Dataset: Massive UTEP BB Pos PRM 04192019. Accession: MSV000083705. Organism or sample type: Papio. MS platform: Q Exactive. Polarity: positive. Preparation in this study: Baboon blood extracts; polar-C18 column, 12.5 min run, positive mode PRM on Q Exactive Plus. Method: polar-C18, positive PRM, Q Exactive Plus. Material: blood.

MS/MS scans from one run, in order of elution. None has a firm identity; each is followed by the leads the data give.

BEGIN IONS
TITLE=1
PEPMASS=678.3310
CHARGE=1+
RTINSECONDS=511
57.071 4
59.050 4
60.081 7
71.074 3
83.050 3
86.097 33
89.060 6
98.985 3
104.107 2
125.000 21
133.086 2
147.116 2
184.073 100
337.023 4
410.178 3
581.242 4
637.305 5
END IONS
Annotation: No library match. No confident formula. Fragments with one fitting formula: 89.060 C4H9O2+, 86.097 C5H12N+, 60.081 C3H10N+.

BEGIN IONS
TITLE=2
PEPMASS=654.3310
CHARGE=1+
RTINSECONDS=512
57.071 52 C4H9+
83.050 70 C5H7O+
86.097 24
89.060 9
91.055 13 C7H7+
98.984 8 H4O4P+
105.070 8 C8H9+
125.000 17 C2H6O4P+
141.070 11 C11H9+
147.117 53 C11H15+
151.015 10 C4H8O4P+
163.015 7 C5H8O4P+
175.015 14 C6H8O4P+
184.073 64
227.046 10 C10H12O4P+
239.047 14
337.023 88
393.086 38 C15H23O8P2+
469.117 20 C21H27O8P2+
525.179 33 C25H35O8P2+
581.242 63 C29H43O8P2+
637.305 100 C33H51O8P2+
END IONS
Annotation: Best ion formula, uncertain: C33H54NO8P2+.

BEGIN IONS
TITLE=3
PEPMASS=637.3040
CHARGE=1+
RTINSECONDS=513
55.055 7 C4H7+
57.071 53 C4H9+
65.039 6 C5H5+
83.050 74 C5H7O+
91.055 13 C7H7+
105.070 7 C8H9+
119.086 7 C9H11+
141.070 13 C11H9+
147.117 48 C11H15+
151.015 7 C4H8O4P+
159.080 7 C11H11O+
163.015 6 C5H8O4P+
175.015 11 C6H8O4P+
184.073 10
227.046 8 C10H12O4P+
239.046 13
337.023 81
393.086 22 C15H23O8P2+
469.117 12 C21H27O8P2+
525.180 23 C25H35O8P2+
581.242 100 C29H43O8P2+
637.305 48 precursor
END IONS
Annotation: Best ion formula, uncertain: C33H51O8P2+.

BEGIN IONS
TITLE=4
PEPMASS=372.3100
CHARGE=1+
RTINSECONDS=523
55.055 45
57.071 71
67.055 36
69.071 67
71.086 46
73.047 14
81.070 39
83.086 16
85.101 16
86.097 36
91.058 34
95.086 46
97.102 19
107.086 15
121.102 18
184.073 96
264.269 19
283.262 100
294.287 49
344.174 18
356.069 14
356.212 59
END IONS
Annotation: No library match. No confident formula. Fragments with one fitting formula: 121.102 C9H13+, 107.086 C8H11+, 97.102 C7H13+, 95.086 C7H11+, 86.097 C5H12N+, 85.101 C6H13+, 83.086 C6H11+, 81.070 C6H9+, 71.086 C5H11+, 69.071 C5H9+, 67.055 C5H7+, 57.071 C4H9+, 55.055 C4H7+.

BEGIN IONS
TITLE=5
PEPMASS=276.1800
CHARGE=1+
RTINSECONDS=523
57.071 45 C4H9+
67.055 94 C5H7+
72.946 23
79.055 42 C6H7+
81.070 100 C6H9+
82.074 28
83.086 36 C6H11+
93.070 53 C7H9+
94.074 38
95.086 89 C7H11+
107.086 46 C8H11+
108.089 47
109.102 27 C8H13+
121.101 58 C9H13+
135.117 47 C10H15+
136.120 43
149.133 26 C11H17+
END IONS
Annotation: Best ion formula, uncertain: C13H26NO5+.

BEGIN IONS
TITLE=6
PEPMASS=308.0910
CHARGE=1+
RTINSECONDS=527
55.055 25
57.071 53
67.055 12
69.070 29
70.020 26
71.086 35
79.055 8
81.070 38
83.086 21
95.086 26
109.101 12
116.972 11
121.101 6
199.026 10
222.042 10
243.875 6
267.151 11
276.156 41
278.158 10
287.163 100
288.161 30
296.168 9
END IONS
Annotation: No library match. No confident formula. Fragments with one fitting formula: 95.086 C7H11+, 83.086 C6H11+, 81.070 C6H9+, 79.055 C6H7+, 71.086 C5H11+, 69.070 C5H9+, 67.055 C5H7+, 57.071 C4H9+, 55.055 C4H7+.

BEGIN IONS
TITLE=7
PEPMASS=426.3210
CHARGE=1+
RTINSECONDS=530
55.055 3
57.071 47 C4H9+
67.055 3
69.071 9 C5H9+
71.086 26 C5H11+
79.055 4 C6H7+
81.070 5 C6H9+
83.086 3
85.102 12 C6H13+
86.097 14 C5H12N+
93.070 14 C7H9+
95.086 4 C7H11+
96.081 3
121.101 12 C9H13+
125.000 4
138.128 43 C9H16N+
166.122 17 C10H16NO+
184.073 19
184.133 86 C10H18NO2+
242.283 23 C16H36N+
253.138 2
408.383 100
END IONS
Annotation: Composition C24H44NO5+; not identified further. This scan alone may not settle the call.

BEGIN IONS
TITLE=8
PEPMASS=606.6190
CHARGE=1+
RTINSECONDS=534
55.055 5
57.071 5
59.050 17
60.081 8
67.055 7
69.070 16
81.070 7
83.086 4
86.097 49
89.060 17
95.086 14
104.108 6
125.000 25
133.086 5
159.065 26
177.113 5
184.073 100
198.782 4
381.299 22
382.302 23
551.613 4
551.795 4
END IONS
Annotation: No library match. No confident formula. Fragments with one fitting formula: 104.108 C5H14NO+, 95.086 C7H11+, 89.060 C4H9O2+, 86.097 C5H12N+, 81.070 C6H9+, 69.070 C5H9+, 67.055 C5H7+, 60.081 C3H10N+, 59.050 C3H7O+, 57.071 C4H9+. Commonly read as 89.060 (polyethylene glycol unit), though other structures fit.

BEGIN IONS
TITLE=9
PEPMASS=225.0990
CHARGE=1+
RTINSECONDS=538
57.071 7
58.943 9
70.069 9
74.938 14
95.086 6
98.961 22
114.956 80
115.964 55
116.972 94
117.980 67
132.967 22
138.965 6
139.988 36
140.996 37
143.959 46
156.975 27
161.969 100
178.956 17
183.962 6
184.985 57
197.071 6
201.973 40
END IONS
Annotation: Likely inorganic or metal-containing ion. This scan alone may not settle the call.

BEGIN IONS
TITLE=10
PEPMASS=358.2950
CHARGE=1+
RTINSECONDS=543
55.055 40 C4H7+
57.071 39 C4H9+
67.055 24 C5H7+
69.070 63 C5H9+
70.074 20
71.086 19 C5H11+
81.070 42 C6H9+
82.074 19
83.086 39 C6H11+
93.070 30 C7H9+
95.086 37 C7H11+
97.101 32 C7H13+
107.086 23 C8H11+
109.101 19 C8H13+
121.101 26 C9H13+
135.117 25 C10H15+
136.120 23
149.132 18 C11H17+
248.245 75
265.252 20 C18H33O+
266.256 100
298.282 70
END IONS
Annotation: Best ion formula, uncertain: C20H40NO4+. This scan alone may not settle the call.

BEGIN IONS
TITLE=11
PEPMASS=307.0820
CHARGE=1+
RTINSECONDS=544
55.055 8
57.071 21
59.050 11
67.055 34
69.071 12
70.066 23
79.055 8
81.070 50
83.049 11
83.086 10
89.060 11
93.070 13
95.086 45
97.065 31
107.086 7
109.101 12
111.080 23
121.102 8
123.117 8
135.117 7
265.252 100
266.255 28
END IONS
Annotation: Best ion formula, uncertain: C16H11N4O3+. This spectrum alone may not be enough to confirm it.

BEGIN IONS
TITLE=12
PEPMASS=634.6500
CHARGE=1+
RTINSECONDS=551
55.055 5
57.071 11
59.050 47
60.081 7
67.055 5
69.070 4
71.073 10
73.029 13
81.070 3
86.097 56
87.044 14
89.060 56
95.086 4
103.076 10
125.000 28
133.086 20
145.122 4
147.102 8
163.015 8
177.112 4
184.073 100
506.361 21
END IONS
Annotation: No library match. No confident formula. Fragments with one fitting formula: 89.060 C4H9O2+, 87.044 C4H7O2+, 86.097 C5H12N+, 73.029 C3H5O2+, 60.081 C3H10N+, 59.050 C3H7O+, 57.071 C4H9+. Commonly read as 89.060 (polyethylene glycol unit), though other structures fit.

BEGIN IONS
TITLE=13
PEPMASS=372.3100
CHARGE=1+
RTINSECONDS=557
55.055 21 C4H7+
57.071 30 C4H9+
67.055 16 C5H7+
69.070 20 C5H9+
71.086 18 C5H11+
81.070 36 C6H9+
83.086 18 C6H11+
93.070 19 C7H9+
95.086 42 C7H11+
105.070 17 C8H9+
107.086 24 C8H11+
109.101 16 C8H13+
119.086 16 C9H11+
121.101 15 C9H13+
133.101 16 C10H13+
145.101 29 C11H13+
146.104 27
159.117 15 C12H15+
184.073 26
283.263 59 C18H35O2+
354.323 100
356.212 43
END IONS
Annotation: Best ion formula, uncertain: C21H42NO4+.

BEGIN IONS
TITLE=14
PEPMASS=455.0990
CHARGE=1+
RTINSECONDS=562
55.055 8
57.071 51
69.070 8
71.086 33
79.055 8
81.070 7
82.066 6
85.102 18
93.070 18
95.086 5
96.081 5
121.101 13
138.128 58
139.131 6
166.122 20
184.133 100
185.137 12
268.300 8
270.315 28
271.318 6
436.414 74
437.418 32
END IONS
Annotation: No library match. No confident formula. Fragments with one fitting formula: 121.101 C9H13+, 96.081 C6H10N+, 93.070 C7H9+, 85.102 C6H13+, 82.066 C5H8N+, 81.070 C6H9+, 79.055 C6H7+, 71.086 C5H11+, 69.070 C5H9+, 57.071 C4H9+, 55.055 C4H7+.

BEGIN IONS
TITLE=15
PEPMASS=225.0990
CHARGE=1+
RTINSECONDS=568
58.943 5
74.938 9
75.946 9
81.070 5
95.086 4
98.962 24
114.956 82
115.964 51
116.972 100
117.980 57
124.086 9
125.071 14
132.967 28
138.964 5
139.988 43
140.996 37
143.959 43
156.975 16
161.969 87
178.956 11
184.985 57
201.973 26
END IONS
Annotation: Likely inorganic or metal-containing ion. This scan alone may not settle the call.

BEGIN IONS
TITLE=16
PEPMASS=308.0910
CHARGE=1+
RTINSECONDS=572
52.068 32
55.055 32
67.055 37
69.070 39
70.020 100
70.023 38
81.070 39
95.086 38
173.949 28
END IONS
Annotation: Best ion formula, uncertain: C18H14NO4+. This scan alone may not settle the call.

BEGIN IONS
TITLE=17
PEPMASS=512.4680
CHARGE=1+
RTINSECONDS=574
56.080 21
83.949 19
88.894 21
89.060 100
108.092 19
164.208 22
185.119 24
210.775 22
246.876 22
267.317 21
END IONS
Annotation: Best ion formula, uncertain: C31H62NO4+.

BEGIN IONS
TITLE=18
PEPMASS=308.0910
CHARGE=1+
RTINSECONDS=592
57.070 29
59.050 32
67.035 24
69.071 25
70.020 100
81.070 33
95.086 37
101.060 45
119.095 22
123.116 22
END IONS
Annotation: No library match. No confident formula. Fragments with one fitting formula: 95.086 C7H11+, 81.070 C6H9+, 69.071 C5H9+, 59.050 C3H7O+, 57.070 C4H9+.

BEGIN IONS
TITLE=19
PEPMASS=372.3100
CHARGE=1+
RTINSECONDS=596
55.055 5 C4H7+
57.071 15 C4H9+
58.957 3
67.055 5 C5H7+
71.086 6 C5H11+
73.029 14 C3H5O2+
79.055 5 C6H7+
80.934 3
81.070 16 C6H9+
85.101 4
89.060 5
95.086 14 C7H11+
104.966 3
107.086 5 C8H11+
133.086 4
138.024 4
175.896 4
283.263 100 C18H35O2+
327.201 6
344.176 23
356.212 60
357.217 4
END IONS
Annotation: Best ion formula, uncertain: C21H42NO4+.

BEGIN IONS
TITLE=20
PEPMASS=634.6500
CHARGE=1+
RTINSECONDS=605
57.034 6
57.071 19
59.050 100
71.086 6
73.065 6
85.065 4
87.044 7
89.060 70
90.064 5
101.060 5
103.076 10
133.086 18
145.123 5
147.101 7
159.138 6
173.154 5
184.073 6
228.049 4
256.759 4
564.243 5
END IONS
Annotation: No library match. No confident formula. Fragments with one fitting formula: 89.060 C4H9O2+, 87.044 C4H7O2+, 71.086 C5H11+, 59.050 C3H7O+, 57.071 C4H9+, 57.034 C3H5O+. Commonly read as 89.060 (polyethylene glycol unit), though other structures fit.

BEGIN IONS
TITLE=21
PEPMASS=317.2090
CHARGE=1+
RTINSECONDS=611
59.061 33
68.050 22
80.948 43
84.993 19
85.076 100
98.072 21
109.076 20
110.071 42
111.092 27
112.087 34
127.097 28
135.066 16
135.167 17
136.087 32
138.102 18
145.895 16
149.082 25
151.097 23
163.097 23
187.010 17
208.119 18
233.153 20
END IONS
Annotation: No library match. No confident formula. Fragments with one fitting formula: 111.092 C6H11N2+, 109.076 C6H9N2+, 85.076 C4H9N2+, 68.050 C4H6N+, 59.061 C2H7N2+.

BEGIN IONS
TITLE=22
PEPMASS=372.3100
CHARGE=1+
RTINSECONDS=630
55.055 8 C4H7+
57.071 9 C4H9+
67.055 8 C5H7+
69.070 8 C5H9+
70.074 4
71.086 5 C5H11+
81.070 23 C6H9+
82.074 16
95.086 19 C7H11+
96.089 18
105.070 5 C8H9+
108.089 5
109.101 7 C8H13+
110.104 5
135.117 5 C10H15+
136.120 6
148.120 8
162.136 13
283.263 100 C18H35O2+
344.175 25
356.211 46
357.214 5
END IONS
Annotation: Best ion formula, uncertain: C21H42NO4+.
